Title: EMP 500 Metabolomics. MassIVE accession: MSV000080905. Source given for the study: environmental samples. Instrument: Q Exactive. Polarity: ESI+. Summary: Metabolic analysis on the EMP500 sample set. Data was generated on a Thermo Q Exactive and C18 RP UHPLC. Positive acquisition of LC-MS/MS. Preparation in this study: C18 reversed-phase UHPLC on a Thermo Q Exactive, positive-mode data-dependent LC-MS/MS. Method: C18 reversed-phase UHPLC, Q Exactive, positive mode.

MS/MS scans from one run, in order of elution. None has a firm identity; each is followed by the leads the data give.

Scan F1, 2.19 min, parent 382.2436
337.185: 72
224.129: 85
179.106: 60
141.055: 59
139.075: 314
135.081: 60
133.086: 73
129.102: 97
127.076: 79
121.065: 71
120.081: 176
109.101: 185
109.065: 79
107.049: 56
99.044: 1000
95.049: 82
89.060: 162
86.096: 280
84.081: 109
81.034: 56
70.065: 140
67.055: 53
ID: Best ion formula, uncertain: C18H32N5O4+. A better scan would help confirm this. Confidence 0.70.
Peak assignments: 67.055 C5H7+; 70.065 C4H8N+; 81.034 C5H5O+; 84.081 C5H10N+; 86.096 C5H12N+; 95.049 C6H7O+; 99.044 C5H7O2+; 107.049 C7H7O+; 109.065 C7H9O+; 109.101 C8H13+; 120.081 C8H10N+; 121.065 C8H9O+; 127.076 C7H11O2+; 129.102 C6H13N2O+; 135.081 C9H11O+; 139.075 C8H11O2+; 141.055 C7H9O3+; 179.106 C11H15O2+; 224.129 C12H18NO3+

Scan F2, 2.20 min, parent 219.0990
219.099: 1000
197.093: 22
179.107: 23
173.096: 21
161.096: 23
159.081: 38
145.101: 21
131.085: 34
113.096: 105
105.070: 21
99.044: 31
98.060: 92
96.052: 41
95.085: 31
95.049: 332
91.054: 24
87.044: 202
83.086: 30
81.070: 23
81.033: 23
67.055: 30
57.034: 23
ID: [M+Na]+ of C11H16O3, probably Loliolide, CC1(C)CC(O)CC2(C)OC(=O)C=C12. Class: Benzofurans. Another ion of the same compound would help confirm this. Confidence 0.79.
Peak assignments: 57.034 C3H5O+; 67.055 C5H7+; 81.033 C5H5O+; 81.070 C6H9+; 83.086 C6H11+; 87.044 C4H7O2+; 91.054 C7H7+; 95.049 C6H7O+; 95.085 C7H11+; 99.044 C5H7O2+; 105.070 C8H9+; 113.096 C7H13O+; 131.085 C10H11+ (CH5NaO3 lost); 145.101 C11H13+ (H3NaO3 lost); 159.081 C11H11O+ (H5NaO2 lost); 161.096 C11H13O+ (H3NaO2 lost); 179.107 C11H15O2+ (HNaO lost); 219.099 precursor

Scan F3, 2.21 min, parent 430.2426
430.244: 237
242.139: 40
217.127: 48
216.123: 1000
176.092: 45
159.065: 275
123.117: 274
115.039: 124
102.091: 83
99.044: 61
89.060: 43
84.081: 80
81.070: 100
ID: [M+H]+ of C21H35NO8, probably COC(=O)CCC(=O)OCCN1C(C)(C)CC(OC(=O)CCC(=O)OC)CC1(C)C. Class: Carboxylic acids and derivatives. Confidence 0.78.
Ranked candidates for C21H35NO8 [M+H]+: COC(=O)CCC(=O)OCCN1C(C)(C)CC(OC(=O)CCC(=O)OC)CC1(C)C (78%); none of these (22%)
Peak assignments: 81.070 C6H9+; 84.081 C5H10N+ tetrahydropyridinium (piperidine type); 89.060 C4H9O2+ (*CCC(=O)OC); 99.044 C5H7O2+; 102.091 C5H12NO+; 115.039 C5H7O3+ (*C(=O)CCC(=O)OC); 123.117 C9H15+; 159.065 C7H11O4+ (*CCOC(=O)CCC(=O)OC); 176.092 C7H14NO4+; 216.123 C10H18NO4+; 242.139 C12H20NO4+; 430.244 precursor

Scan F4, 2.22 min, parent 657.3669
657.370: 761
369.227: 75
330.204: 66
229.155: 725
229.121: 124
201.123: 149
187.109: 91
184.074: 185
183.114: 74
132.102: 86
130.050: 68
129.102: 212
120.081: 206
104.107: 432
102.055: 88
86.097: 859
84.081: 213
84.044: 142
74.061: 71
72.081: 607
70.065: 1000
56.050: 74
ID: Small ions: 132.102 C6H14NO2+, 130.050 C5H8NO3+, 129.102 C6H13N2O+, 120.081 C8H10N+, 104.107 C5H14NO+, 102.055 C4H8NO2+, 86.097 C5H12N+, 84.081 C5H10N+, 84.044 C4H6NO+, 74.061 C3H8NO+, 72.081 C4H10N+, 70.065 C4H8N+, 56.050 C3H6N+. Commonly read as 120.081 (phenylalanine immonium), 104.107 (choline), 84.081 (lysine or pipecolate immonium), though other structures fit. Formula: undetermined. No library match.

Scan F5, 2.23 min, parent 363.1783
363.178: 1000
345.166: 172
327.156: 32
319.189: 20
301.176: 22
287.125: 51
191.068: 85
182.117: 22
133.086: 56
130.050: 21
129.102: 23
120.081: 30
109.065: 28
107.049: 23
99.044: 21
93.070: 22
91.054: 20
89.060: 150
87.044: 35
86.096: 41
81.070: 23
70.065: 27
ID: Mass differences fit CO2 to 319.189. Small ions: 133.086 C6H13O3+, 130.050 C5H8NO3+, 120.081 C8H10N+, 109.065 C7H9O+, 107.049 C7H7O+, 99.044 C5H7O2+, 93.070 C7H9+, 91.054 C7H7+, 89.060 C4H9O2+, 87.044 C4H7O2+, 86.096 C5H12N+, 81.070 C6H9+, 70.065 C4H8N+. Commonly read as 133.086 (polyethylene glycol unit), 120.081 (phenylalanine immonium), 89.060 (polyethylene glycol unit), though other structures fit. Formula: undetermined. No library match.

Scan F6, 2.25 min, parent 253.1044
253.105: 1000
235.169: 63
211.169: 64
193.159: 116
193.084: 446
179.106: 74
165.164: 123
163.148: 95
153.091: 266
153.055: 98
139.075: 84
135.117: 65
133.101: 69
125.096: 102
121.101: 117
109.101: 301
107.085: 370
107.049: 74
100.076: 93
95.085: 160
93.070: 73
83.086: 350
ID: Best ion formula, uncertain: C11H18NaO5+. Confidence 0.60.
Peak assignments: 83.086 C6H11+; 93.070 C7H9+; 95.085 C7H11+; 107.049 C7H7O+; 107.085 C8H11+; 109.101 C8H13+; 121.101 C9H13+; 125.096 C8H13O+; 133.101 C10H13+; 135.117 C10H15+; 139.075 C8H11O2+; 153.055 C8H9O3+; 153.091 C9H13O2+; 179.106 C11H15O2+ (H3NaO3 lost); 193.084 C9H14NaO3+ (C2H4O2 lost); 253.105 precursor

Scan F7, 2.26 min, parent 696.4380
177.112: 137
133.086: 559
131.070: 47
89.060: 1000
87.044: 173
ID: [M+NH4]+ of C30H62O16, probably HO-PEG15-OH, OCCOCCOCCOCCOCCOCCOCCOCCOCCOCCOCCOCCOCCOCCOCCO. Confidence 0.89.
Ranked candidates for C30H62O16 [M+NH4]+: HO-PEG15-OH, OCCOCCOCCOCCOCCOCCOCCOCCOCCOCCOCCOCCOCCOCCOCCO (89%); none of these (11%)
Peak assignments: 87.044 C4H7O2+; 89.060 C4H9O2+ (*CCOCCO); 131.070 C6H11O3+; 133.086 C6H13O3+ (*CCOCCOCCO); 177.112 C8H17O4+ (*CCOCCOCCOCCO)

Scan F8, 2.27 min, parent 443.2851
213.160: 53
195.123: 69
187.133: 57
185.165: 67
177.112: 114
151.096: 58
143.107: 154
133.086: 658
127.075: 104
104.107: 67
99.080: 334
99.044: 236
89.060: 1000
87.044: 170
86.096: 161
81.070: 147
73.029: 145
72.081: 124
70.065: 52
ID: Ion C21H39N4O6+, likely [M+H]+ of C21H38N4O6; structure open. A better scan would help confirm this. Confidence 0.84.
Peak assignments: 70.065 C4H8N+; 72.081 C4H10N+; 73.029 C3H5O2+; 81.070 C6H9+; 86.096 C5H12N+; 87.044 C4H7O2+; 99.044 C5H7O2+; 99.080 C6H11O+; 104.107 C5H14NO+; 127.075 C7H11O2+; 143.107 C8H15O2+; 151.096 C6H15O4+; 185.165 C10H21N2O+; 187.133 C10H19O3+; 195.123 C8H19O5+; 213.160 C11H21N2O2+

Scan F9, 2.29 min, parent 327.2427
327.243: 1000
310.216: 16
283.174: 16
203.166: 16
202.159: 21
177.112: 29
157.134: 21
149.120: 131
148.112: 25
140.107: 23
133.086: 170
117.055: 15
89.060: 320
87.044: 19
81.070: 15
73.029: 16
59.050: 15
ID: Small ions: 157.134 C8H17N2O+, 148.112 C10H14N+, 89.060 C4H9O2+, 87.044 C4H7O2+. Commonly read as 89.060 (polyethylene glycol unit), though other structures fit. Formula: undetermined. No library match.

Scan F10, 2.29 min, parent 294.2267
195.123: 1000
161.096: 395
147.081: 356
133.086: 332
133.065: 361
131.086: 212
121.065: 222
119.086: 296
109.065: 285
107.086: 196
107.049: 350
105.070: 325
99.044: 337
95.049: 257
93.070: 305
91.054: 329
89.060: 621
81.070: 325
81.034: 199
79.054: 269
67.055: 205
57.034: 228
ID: Ion C14H32NO5+, likely [M+NH4]+ of C14H28O5; structure open. Confidence 0.77.
Ranked candidates for C14H28O5 [M+NH4]+: 2-[2-[2-(2-cyclohexyloxyethoxy)ethoxy]ethoxy]ethanol, OCCOCCOCCOCCOC1CCCCC1 (34%); none of these (66%)
Peak assignments: 57.034 C3H5O+; 67.055 C5H7+; 79.054 C6H7+; 81.034 C5H5O+; 81.070 C6H9+; 89.060 C4H9O2+; 91.054 C7H7+; 93.070 C7H9+; 95.049 C6H7O+; 99.044 C5H7O2+; 105.070 C8H9+; 107.049 C7H7O+; 107.086 C8H11+; 109.065 C7H9O+; 119.086 C9H11+; 121.065 C8H9O+; 131.086 C10H11+; 133.065 C9H9O+; 133.086 C6H13O3+; 147.081 C10H11O+; 161.096 C11H13O+; 195.123 C8H19O5+ (C6H13N lost)

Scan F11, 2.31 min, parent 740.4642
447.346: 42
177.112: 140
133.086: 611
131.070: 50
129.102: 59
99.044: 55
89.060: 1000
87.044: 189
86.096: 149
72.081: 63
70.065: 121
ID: [M+NH4]+ of C32H66O17; best candidate, uncertain: HO-PEG16-OH, OCCOCCOCCOCCOCCOCCOCCOCCOCCOCCOCCOCCOCCOCCOCCOCCO. Class: Organooxygen compounds. Confidence 0.65.
Ranked candidates for C32H66O17 [M+NH4]+: HO-PEG16-OH, OCCOCCOCCOCCOCCOCCOCCOCCOCCOCCOCCOCCOCCOCCOCCOCCO (65%); none of these (35%)
Peak assignments: 87.044 C4H7O2+; 89.060 C4H9O2+; 99.044 C5H7O2+; 131.070 C6H11O3+; 133.086 C6H13O3+; 177.112 C8H17O4+

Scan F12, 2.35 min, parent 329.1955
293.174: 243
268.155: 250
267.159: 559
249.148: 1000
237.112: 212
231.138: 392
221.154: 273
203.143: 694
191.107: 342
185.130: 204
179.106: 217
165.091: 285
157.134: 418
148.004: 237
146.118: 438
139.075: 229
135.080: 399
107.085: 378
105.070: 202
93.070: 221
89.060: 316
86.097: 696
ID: Mass differences fit 2 H2O to 293.174. Small ions: 157.134 C8H17N2O+, 146.118 C7H16NO2+, 135.080 C9H11O+, 107.085 C8H11+, 105.070 C8H9+, 93.070 C7H9+, 89.060 C4H9O2+, 86.097 C5H12N+. Commonly read as 89.060 (polyethylene glycol unit), 86.097 (leucine or isoleucine immonium), though other structures fit. Formula: undetermined. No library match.

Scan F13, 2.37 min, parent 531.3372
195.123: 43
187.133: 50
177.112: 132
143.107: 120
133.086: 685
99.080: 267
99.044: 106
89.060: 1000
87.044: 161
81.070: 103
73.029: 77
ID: Ion C24H51O12+, likely [M+H]+ of C24H50O12; structure open. Confidence 0.78.
Ranked candidates for C24H50O12 [M+H]+: CCC(COCCOCCOCCO)(COCCOCCOCCO)COCCOCCOCCO (12%); OCCOCCOCCOCCOCCOCCCCC(O)COCCOCCOCCOCCO (in silico) (5%); none of these (83%)
Peak assignments: 73.029 C3H5O2+; 81.070 C6H9+; 87.044 C4H7O2+; 89.060 C4H9O2+; 99.044 C5H7O2+; 99.080 C6H11O+; 133.086 C6H13O3+; 143.107 C8H15O2+; 177.112 C8H17O4+; 187.133 C10H19O3+; 195.123 C8H19O5+

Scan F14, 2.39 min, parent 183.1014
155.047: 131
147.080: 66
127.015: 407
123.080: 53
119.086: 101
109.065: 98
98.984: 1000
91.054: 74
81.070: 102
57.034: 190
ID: Composition C10H15O3+; not identified further. Some main peaks are unassigned, so the spectrum may be mixed.

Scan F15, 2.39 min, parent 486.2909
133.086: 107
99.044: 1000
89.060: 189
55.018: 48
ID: [M+NH4]+ of C21H40O11; best candidate, uncertain: C=CC(=O)OCCOCCOCCOCCOCCOCCOCCOCCOCCO. Confidence 0.66.
Ranked candidates for C21H40O11 [M+NH4]+: C=CC(=O)OCCOCCOCCOCCOCCOCCOCCOCCOCCO (66%); COC=C(C)C(=O)OCCOCCOCCOCCOCCOCCOCCOCCO (6%); none of these (28%)
Peak assignments: 55.018 C3H3O+; 89.060 C4H9O2+; 99.044 C5H7O2+; 133.086 C6H13O3+

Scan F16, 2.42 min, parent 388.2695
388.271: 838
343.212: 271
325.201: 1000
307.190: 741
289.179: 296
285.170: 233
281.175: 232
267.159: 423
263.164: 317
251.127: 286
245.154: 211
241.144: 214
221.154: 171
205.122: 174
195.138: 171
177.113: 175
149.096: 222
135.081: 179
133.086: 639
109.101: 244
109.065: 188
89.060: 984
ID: Ion C20H38NO6+, likely [M+NH4]+ of C20H34O6; structure open. A better scan would help confirm this. Confidence 0.79.
Peak assignments: 89.060 C4H9O2+; 109.065 C7H9O+; 109.101 C8H13+; 133.086 C6H13O3+; 135.081 C9H11O+; 149.096 C10H13O+; 177.113 C8H17O4+; 195.138 C12H19O2+; 205.122 C13H17O2+; 241.144 C13H21O4+; 285.170 C15H25O5+; 289.179 C18H25O3+ (C2H13NO3 lost); 307.190 C18H27O4+ (C2H11NO2 lost); 325.201 C18H29O5+ (C2H9NO lost); 343.212 C18H31O6+ (C2H7N lost); 388.271 precursor

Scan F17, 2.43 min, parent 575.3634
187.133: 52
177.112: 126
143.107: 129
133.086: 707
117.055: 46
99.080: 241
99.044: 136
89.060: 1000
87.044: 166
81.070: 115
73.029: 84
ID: Ion C26H55O13+, likely [M+H]+ of C26H54O13; structure open. Class: Organooxygen compounds. Confidence 0.79.
Ranked candidates for C26H54O13 [M+H]+: CCC(CO)(COCCOCCOCCOCCOCCO)COCCOCCOCCOCCOCCO (in silico) (11%); none of these (89%)
Peak assignments: 73.029 C3H5O2+; 81.070 C6H9+; 87.044 C4H7O2+; 89.060 C4H9O2+; 99.044 C5H7O2+; 99.080 C6H11O+; 117.055 C5H9O3+; 133.086 C6H13O3+; 143.107 C8H15O2+; 177.112 C8H17O4+; 187.133 C10H19O3+

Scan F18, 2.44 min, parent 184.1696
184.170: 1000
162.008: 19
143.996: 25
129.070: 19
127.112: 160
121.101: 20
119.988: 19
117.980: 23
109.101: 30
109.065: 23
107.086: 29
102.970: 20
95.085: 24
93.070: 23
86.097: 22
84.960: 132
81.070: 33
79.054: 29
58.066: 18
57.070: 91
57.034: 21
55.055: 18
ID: Ion C11H22NO+, likely [M+H]+ of C11H21NO; structure open. Confidence 0.71.
Peak assignments: 55.055 C4H7+; 57.034 C3H5O+; 57.070 C4H9+; 58.066 C3H8N+; 79.054 C6H7+; 81.070 C6H9+; 86.097 C5H12N+ (C6H10O lost); 93.070 C7H9+ (C4H13NO lost); 95.085 C7H11+ (C4H11NO lost); 107.086 C8H11+ (C3H11NO lost); 109.101 C8H13+ (C3H9NO lost); 121.101 C9H13+ (C2H9NO lost); 127.112 C8H15O+ (C3H7N lost); 184.170 precursor

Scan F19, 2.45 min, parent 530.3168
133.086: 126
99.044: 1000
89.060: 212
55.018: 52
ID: [M+NH4]+ of C23H44O12; best candidate, uncertain: C=CC(=O)OCCOCCOCCOCCOCCOCCOCCOCCOCCOCCO. Class: Carboxylic acids and derivatives. Confidence 0.64.
Ranked candidates for C23H44O12 [M+NH4]+: C=CC(=O)OCCOCCOCCOCCOCCOCCOCCOCCOCCOCCO (64%); none of these (36%)
Peak assignments: 55.018 C3H3O+; 89.060 C4H9O2+; 99.044 C5H7O2+; 133.086 C6H13O3+

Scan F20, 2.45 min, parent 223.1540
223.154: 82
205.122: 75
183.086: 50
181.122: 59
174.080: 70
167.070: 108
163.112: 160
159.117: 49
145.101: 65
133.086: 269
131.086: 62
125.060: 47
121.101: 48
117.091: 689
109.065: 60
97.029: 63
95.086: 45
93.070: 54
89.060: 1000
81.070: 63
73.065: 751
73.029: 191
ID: [M+H]+ of C10H22O5; a weak lead is 3,6,9,12-Tetraoxatetradecan-1-ol, CCOCCOCCOCCOCCO or something close to it. Class: Organooxygen compounds. Confidence 0.51.
Ranked candidates for C10H22O5 [M+H]+: 3,6,9,12-Tetraoxatetradecan-1-ol, CCOCCOCCOCCOCCO (45%); none of these (55%)
Peak assignments: 73.029 C3H5O2+; 73.065 C4H9O+; 81.070 C6H9+; 89.060 C4H9O2+; 93.070 C7H9+; 95.086 C7H11+; 97.029 C5H5O2+; 109.065 C7H9O+; 117.091 C6H13O2+; 121.101 C9H13+; 125.060 C7H9O2+ (C3H14O3 lost); 133.086 C6H13O3+ (C4H10O2 lost); 223.154 precursor

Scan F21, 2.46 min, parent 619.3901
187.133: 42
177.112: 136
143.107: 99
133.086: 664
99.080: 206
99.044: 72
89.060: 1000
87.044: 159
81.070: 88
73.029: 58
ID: Best ion formula, uncertain: C28H59O14+. Confidence 0.65.
Peak assignments: 73.029 C3H5O2+; 81.070 C6H9+; 87.044 C4H7O2+; 89.060 C4H9O2+; 99.044 C5H7O2+; 99.080 C6H11O+; 133.086 C6H13O3+; 143.107 C8H15O2+; 177.112 C8H17O4+; 187.133 C10H19O3+

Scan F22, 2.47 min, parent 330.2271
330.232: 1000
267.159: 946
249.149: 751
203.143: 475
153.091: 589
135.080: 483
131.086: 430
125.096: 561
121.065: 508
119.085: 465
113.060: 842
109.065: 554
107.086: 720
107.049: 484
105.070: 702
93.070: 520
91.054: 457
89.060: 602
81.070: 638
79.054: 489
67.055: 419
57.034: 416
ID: Best ion formula, uncertain: C17H32NO5+. Confidence 0.87.
Peak assignments: 57.034 C3H5O+; 67.055 C5H7+; 79.054 C6H7+; 81.070 C6H9+; 91.054 C7H7+; 93.070 C7H9+; 105.070 C8H9+; 107.049 C7H7O+; 107.086 C8H11+; 109.065 C7H9O+; 113.060 C6H9O2+; 119.085 C9H11+; 121.065 C8H9O+; 125.096 C8H13O+; 131.086 C10H11+; 135.080 C9H11O+; 153.091 C9H13O2+; 203.143 C14H19O+; 249.149 C15H21O3+ (C2H11NO2 lost); 267.159 C15H23O4+ (C2H9NO lost)
